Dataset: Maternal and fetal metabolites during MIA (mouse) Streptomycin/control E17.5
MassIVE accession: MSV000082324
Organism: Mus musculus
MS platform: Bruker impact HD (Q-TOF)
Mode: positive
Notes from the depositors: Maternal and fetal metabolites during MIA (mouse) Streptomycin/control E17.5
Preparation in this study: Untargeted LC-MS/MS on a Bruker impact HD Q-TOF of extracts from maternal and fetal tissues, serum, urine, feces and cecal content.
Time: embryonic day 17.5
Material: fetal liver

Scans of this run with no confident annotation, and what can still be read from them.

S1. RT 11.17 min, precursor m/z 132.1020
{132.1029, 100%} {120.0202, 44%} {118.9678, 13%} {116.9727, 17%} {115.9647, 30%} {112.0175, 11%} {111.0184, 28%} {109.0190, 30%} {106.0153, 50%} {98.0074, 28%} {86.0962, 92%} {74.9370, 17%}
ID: Best ion formula, uncertain: C6H14NO2+. Some main peaks are unassigned, so the spectrum may be mixed.

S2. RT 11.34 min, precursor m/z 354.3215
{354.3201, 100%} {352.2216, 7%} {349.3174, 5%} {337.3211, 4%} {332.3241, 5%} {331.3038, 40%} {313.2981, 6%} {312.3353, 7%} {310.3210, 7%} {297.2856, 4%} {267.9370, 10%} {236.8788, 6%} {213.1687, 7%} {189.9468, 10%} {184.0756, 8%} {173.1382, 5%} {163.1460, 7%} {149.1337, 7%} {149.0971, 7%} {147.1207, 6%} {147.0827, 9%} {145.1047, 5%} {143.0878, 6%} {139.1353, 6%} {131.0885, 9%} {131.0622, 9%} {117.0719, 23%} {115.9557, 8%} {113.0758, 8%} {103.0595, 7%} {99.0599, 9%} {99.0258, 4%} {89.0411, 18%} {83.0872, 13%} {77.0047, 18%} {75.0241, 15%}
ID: Fragments with one fitting formula: 173.1382 C7H17N4O+, 149.1337 C11H17+, 149.0971 C10H13O+.

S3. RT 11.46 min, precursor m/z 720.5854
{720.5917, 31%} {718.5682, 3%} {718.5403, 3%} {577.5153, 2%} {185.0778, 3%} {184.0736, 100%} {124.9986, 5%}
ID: Best ion formula, uncertain: C40H83NO7P+. A better scan would help confirm this. Confidence 0.57.
Peaks: 720.5917 C40H83NO7P+ (precursor); 184.0736 C5H15NO4P+; 124.9986 C2H6O4P+

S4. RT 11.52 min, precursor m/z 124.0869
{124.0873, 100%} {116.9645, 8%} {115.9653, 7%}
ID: Best ion formula, uncertain: C6H10N3+. A better scan would help confirm this.

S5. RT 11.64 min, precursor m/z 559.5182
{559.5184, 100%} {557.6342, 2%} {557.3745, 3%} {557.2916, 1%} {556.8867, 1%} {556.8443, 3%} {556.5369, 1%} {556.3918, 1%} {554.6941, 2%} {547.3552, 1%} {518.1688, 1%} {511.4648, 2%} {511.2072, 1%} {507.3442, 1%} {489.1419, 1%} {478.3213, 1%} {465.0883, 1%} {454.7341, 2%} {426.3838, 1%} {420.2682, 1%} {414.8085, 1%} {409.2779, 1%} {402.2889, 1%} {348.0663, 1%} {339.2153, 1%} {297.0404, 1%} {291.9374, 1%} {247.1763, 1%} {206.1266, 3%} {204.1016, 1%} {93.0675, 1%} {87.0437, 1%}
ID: Ion formula C34H68N2NaO2+; adduct and structure open. Another ion of the same compound would help confirm this.

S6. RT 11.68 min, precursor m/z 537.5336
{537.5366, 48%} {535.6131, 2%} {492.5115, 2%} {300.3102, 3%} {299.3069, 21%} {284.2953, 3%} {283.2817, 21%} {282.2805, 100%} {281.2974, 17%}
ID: [M+H]+ of C34H68N2O2; a weak lead is N-[2-(hexadecanoylamino)ethyl]hexadecanamide, CCCCCCCCCCCCCCCC(=O)NCCNC(=O)CCCCCCCCCCCCCCC or something close to it. Class: Fatty Acyls. Confidence 0.50.
Chance of each structure for C34H68N2O2 [M+H]+: N-[2-(hexadecanoylamino)ethyl]hexadecanamide, CCCCCCCCCCCCCCCC(=O)NCCNC(=O)CCCCCCCCCCCCCCC, p=0.39; other, p=0.61
Peaks: 537.5366 C34H69N2O2+ (precursor); 299.3069 C18H39N2O+; 282.2805 C18H36NO+; 281.2974 C18H37N2+

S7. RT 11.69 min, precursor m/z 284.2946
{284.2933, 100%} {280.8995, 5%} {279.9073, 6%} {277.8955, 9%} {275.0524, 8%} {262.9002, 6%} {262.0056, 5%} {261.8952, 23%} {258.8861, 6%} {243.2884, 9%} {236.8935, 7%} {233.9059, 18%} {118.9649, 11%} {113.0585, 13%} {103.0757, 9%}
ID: Best ion formula, uncertain: C18H38NO+.

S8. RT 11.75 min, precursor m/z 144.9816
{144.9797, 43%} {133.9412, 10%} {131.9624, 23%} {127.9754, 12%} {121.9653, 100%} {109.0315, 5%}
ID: Ion formula C2H7ClO3P+; adduct and structure open. Some main peaks are unassigned, so the spectrum may be mixed.

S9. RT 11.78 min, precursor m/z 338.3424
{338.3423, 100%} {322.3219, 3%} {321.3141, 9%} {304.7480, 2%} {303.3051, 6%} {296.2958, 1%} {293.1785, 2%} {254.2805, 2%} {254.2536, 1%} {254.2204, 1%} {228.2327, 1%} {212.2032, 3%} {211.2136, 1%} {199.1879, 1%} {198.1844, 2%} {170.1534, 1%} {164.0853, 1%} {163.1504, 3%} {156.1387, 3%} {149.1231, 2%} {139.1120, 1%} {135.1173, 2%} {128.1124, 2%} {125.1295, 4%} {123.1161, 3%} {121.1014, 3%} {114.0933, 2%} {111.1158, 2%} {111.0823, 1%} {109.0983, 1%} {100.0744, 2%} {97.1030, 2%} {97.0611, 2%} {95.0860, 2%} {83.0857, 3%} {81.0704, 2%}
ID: Probably FA 22:1 amide, C22H43NO, as [M+H]+. Confidence 0.75.
Peaks: 338.3423 C22H44NO+ (precursor); 321.3141 C22H41O+ loss of NH3; 303.3051 C22H39+ loss of H2O + NH3; 296.2958 C19H38NO+ loss of C3H6; 228.2327 C14H30NO+; 198.1844 C12H24NO+; 170.1534 C10H20NO+; 156.1387 C9H18NO+; 139.1120 C9H15O+; 135.1173 C10H15+; 123.1161 C9H15+; 121.1014 C9H13+; 111.1158 C8H15+; 100.0744 C5H10NO+; 95.0860 C7H11+; 83.0857 C6H11+; 81.0704 C6H9+

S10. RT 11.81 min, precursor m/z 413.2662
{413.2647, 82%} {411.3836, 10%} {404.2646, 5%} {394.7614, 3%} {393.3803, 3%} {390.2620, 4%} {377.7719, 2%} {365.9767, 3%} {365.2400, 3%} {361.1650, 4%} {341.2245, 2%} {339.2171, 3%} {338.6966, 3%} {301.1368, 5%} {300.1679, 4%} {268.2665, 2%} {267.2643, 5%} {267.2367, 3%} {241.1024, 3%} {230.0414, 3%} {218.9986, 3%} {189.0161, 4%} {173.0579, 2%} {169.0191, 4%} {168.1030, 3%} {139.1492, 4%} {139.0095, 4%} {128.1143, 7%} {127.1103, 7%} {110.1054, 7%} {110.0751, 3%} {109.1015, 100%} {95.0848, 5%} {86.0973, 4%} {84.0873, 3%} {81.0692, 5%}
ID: Best ion formula, uncertain: C21H37N2O6+. The call may need more than this one scan. Confidence 0.78.
Peaks: 413.2647 C21H37N2O6+ (precursor); 301.1368 C13H21N2O6+; 139.1492 C10H19+; 127.1103 C8H15O+; 109.1015 C8H13+; 95.0848 C7H11+; 81.0692 C6H9+

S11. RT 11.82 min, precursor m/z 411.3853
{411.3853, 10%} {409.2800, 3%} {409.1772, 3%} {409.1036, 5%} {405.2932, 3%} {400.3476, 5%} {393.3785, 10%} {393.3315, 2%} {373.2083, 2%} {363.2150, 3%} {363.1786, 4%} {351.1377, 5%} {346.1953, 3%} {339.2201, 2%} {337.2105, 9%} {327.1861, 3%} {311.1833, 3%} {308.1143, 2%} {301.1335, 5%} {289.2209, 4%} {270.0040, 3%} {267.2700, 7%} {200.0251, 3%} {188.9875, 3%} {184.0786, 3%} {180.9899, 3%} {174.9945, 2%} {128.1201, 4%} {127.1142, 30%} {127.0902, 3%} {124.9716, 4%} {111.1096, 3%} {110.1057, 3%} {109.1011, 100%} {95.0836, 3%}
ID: Best ion formula, uncertain: C26H51O3+. A better scan would help confirm this. Confidence 0.69.
Peaks: 411.3853 C26H51O3+ (precursor); 267.2700 C18H35O+; 109.1011 C8H13+

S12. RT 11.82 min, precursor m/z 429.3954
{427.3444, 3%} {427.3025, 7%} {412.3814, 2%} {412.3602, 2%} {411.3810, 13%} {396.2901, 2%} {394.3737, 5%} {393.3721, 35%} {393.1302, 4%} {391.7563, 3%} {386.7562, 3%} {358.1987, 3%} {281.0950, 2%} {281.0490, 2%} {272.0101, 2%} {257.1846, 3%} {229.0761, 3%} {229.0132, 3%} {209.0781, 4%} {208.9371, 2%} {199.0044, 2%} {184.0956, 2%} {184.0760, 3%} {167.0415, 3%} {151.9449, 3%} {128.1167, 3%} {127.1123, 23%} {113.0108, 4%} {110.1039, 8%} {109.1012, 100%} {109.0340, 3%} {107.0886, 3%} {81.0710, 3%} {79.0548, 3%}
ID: Best ion formula, uncertain: C26H53O4+. A better scan would help confirm this. Confidence 0.82.
Peaks: 411.3810 C26H51O3+ loss of H2O; 393.3721 C26H49O2+ loss of 2 H2O; 127.1123 C8H15O+; 109.1012 C8H13+

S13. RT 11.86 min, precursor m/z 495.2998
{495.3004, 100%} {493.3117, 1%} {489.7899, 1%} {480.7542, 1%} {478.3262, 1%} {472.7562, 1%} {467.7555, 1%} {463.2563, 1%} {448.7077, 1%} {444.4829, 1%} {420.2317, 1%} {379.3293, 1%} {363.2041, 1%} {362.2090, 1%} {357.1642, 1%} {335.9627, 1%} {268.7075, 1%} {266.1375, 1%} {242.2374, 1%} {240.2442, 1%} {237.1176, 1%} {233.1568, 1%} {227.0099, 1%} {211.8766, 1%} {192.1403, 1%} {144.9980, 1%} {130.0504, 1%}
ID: Ion formula C29H45NaO3P+; adduct and structure open. Another ion of the same compound would help confirm this.

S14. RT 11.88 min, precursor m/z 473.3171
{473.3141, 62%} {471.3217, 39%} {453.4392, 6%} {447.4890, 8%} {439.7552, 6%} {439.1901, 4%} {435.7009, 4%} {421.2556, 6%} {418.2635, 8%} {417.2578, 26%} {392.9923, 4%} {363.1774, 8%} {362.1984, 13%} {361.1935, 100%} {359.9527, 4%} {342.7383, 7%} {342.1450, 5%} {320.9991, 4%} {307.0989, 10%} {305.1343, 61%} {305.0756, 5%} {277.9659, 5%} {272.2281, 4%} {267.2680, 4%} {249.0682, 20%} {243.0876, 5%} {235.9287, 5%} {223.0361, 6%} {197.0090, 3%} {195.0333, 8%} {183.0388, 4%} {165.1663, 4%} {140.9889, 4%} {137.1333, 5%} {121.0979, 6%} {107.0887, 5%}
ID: Likely formula C29H45O3P ([M+H]+, ion C29H46O3P+). Class: Benzene and substituted derivatives. A better scan would help confirm this. Confidence 0.88.
Chance of each structure for C29H45O3P [M+H]+: CC(C)(C)c1ccc(OP(C)(=O)Oc2ccc(C(C)(C)C)cc2C(C)(C)C)c(C(C)(C)C)c1, p=0.22; bis(2,4-ditert-butylphenyl) methyl phosphite, COP(Oc1ccc(C(C)(C)C)cc1C(C)(C)C)Oc1ccc(C(C)(C)C)cc1C(C)(C)C, p=0.12; Cc1cc(C(C)(C)C)c(OP(O)Oc2ccc(C(C)(C)C)cc2C(C)(C)C)c(C(C)(C)C)c1, p=0.10; other, p=0.56
Peaks: 473.3141 C29H46O3P+ (precursor); 417.2578 C25H38O3P+ loss of C4H8; 361.1935 C21H30O3P+; 137.1333 C10H17+

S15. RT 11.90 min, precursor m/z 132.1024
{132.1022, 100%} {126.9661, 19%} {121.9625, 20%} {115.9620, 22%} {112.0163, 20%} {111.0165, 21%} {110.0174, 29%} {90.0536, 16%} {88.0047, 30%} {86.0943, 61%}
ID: Likely formula C6H13NO2 ([M+H]+, ion C6H14NO2+).

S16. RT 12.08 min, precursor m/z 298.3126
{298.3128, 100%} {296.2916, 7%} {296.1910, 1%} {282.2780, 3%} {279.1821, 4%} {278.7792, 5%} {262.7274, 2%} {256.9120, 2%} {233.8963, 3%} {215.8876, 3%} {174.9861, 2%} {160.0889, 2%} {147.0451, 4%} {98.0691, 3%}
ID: Best ion formula, uncertain: C19H40NO+. A better scan would help confirm this.
